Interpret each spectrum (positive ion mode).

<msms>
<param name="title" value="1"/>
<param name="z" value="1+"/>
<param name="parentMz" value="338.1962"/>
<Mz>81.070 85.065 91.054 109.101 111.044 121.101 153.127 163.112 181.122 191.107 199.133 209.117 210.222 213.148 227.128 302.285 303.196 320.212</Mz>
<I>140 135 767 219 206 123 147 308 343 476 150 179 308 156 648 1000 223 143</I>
<ann>"C6H9+" "C5H9O+" "C7H7+" "C8H13+" "C6H7O2+" "C9H13+" "C10H17O+" "C11H15O+" "C11H17O2+" "C12H15O2+" "C11H19O3+" "C12H17O3+" "" "C12H21O3+" "C12H19O4+" "" "" ""</ann>
</msms>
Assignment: Likely formula C18H24O5 ([M+NH4]+, ion C18H28NO5+). Confidence 0.96. RT 578 s.

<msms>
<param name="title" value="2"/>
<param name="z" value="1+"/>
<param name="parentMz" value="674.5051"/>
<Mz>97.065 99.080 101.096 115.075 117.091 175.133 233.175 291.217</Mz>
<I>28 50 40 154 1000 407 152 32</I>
<ann>"" "C6H11O+" "C6H13O+" "C6H11O2+" "C6H13O2+" "C9H19O3+" "C12H25O4+" ""</ann>
</msms>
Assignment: Likely PPG (11), CC(O)COC(C)COC(C)COC(C)COC(C)COC(C)COC(C)COC(C)COC(C)COC(C)COC(C)CO (C33H68O12, [M+NH4]+). Likely class: Organooxygen compounds. Confidence 0.71. RT 580 s.
Chance of each structure for C33H68O12 [M+NH4]+: PPG (11), CC(O)COC(C)COC(C)COC(C)COC(C)COC(C)COC(C)COC(C)COC(C)COC(C)COC(C)CO: 71% | not listed: 29%

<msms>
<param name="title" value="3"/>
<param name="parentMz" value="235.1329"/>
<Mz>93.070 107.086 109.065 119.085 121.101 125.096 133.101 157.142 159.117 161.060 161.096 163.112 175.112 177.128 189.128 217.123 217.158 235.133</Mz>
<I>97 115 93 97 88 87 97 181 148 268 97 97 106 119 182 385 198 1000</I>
<ann>"C7H9+" "C8H11+" "C7H9O+" "C9H11+" "C9H13+" "C8H13O+" "C10H13+" "" "C12H15+" "C10H9O2+" "C11H13O+" "C11H15O+" "C12H15O+" "C12H17O+" "C13H17O+" "C14H17O2+" "" "precursor"</ann>
</msms>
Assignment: Likely formula C14H18O3 ([M+H]+, ion C14H19O3+). Confidence 0.88. RT 581 s.

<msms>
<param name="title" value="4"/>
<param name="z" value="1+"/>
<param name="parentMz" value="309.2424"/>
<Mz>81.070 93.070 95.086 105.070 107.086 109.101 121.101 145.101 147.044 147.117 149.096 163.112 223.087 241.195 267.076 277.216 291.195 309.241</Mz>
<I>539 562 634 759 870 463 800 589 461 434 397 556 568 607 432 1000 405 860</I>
<ann>"C6H9+" "C7H9+" "C7H11+" "C8H9+" "C8H11+" "C8H13+" "C9H13+" "C11H13+" "" "C11H15+" "C10H13O+" "C11H15O+" "" "C18H25+" "" "C18H29O2+" "" "precursor"</ann>
</msms>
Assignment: Likely formula C19H32O3 ([M+H]+, ion C19H33O3+). Confidence 0.83. RT 583 s.

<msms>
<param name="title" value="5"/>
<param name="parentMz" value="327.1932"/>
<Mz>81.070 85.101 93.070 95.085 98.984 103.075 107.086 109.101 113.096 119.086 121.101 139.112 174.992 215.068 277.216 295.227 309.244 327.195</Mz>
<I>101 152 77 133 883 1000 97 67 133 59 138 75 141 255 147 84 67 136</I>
<ann>"C6H9+" "C6H13+" "C7H9+" "C7H11+" "H4O4P+" "C5H11O2+" "C8H11+" "C8H13+" "C7H13O+" "C9H11+" "C9H13+" "C9H15O+" "" "C6H16O6P+" "" "" "" "precursor"</ann>
</msms>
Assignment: Tentative composition C14H32O6P+. Confidence 0.75. RT 584 s.

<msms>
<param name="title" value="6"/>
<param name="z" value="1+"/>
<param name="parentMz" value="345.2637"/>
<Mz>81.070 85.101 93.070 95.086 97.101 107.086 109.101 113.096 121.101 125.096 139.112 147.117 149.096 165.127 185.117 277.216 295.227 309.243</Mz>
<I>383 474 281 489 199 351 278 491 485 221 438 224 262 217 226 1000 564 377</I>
<ann>"C6H9+" "C6H13+" "C7H9+" "C7H11+" "C7H13+" "C8H11+" "C8H13+" "C7H13O+" "C9H13+" "C8H13O+" "C9H15O+" "C11H15+" "C10H13O+" "C11H17O+" "C10H17O3+" "C18H29O2+" "C18H31O3+" "C19H33O3+"</ann>
</msms>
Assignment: A weak lead: FA 18:1;O3 methyl ester, C19H36O5, [M+H]+. Confidence 0.53. RT 584 s.

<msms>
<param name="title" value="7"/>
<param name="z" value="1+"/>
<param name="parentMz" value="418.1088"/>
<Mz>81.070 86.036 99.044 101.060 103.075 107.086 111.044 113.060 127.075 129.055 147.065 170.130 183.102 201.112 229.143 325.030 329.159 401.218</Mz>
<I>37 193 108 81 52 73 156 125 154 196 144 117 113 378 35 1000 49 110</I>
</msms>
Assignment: Low-mass fragments fit 147.065 C6H11O4+, 129.055 C6H9O3+, 127.075 C7H11O2+, 113.060 C6H9O2+, 111.044 C6H7O2+, 107.086 C8H11+, 103.075 C5H11O2+, 101.060 C5H9O2+, 99.044 C5H7O2+. Formula candidates: C15H20N3O11+ (90% of fragment height). RT 584 s.

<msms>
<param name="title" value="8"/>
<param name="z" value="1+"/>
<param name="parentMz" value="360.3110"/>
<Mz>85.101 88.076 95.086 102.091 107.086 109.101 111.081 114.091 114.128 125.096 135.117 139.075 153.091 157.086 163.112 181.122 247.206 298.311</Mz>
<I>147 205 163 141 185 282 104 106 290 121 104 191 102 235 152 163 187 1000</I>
<ann>"C6H13+" "" "C7H11+" "" "C8H11+" "C8H13+" "C7H11O+" "" "" "C8H13O+" "C10H15+" "C8H11O2+" "C9H13O2+" "C8H13O3+" "C11H15O+" "C11H17O2+" "C17H27O+" "C19H40NO+"</ann>
</msms>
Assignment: Tentative composition C20H42NO4+. Confidence 0.82. RT 584 s.

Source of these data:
Source given for the study: environmental samples
Mass spectrometer: Q Exactive
Study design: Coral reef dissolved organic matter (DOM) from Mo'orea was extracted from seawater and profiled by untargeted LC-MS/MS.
Setting: coral reef, Mo'orea
Method: Q Exactive LC-MS/MS, PPL extract
Material: seawater DOM (PPL extract)
Project: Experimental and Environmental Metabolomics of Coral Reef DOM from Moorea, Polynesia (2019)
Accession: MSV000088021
